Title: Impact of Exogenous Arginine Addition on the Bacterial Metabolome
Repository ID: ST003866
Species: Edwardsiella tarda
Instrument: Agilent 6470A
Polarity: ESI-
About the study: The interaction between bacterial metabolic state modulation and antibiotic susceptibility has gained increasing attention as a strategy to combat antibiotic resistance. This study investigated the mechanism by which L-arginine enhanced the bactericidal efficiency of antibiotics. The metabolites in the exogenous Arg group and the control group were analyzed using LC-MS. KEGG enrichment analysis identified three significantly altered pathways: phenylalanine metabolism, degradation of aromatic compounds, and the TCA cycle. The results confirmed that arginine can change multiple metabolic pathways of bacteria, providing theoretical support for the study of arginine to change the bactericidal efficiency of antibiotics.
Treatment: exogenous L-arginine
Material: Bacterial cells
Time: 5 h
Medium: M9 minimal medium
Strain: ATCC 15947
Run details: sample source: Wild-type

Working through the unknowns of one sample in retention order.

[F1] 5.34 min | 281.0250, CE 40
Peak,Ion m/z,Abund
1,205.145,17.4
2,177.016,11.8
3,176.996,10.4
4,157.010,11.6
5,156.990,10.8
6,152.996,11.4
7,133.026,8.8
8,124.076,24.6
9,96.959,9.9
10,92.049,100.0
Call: Ranked ion formulas (unconfirmed): C8H13N2O5S2- 0.08. The spectrum may be mixed.

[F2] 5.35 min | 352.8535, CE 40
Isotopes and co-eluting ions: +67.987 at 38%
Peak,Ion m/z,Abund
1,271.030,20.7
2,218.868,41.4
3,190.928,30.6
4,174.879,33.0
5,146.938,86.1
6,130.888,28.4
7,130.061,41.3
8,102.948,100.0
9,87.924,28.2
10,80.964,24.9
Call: Reads as inorganic or metal-containing ion. (p = 0.65)

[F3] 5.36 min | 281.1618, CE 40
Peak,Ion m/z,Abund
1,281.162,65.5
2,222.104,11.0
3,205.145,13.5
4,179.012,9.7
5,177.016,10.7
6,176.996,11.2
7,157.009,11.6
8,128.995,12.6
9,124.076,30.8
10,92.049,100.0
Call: Ranked ion formulas (unconfirmed): C13H21N4O3- 0.15. The spectrum may be mixed.
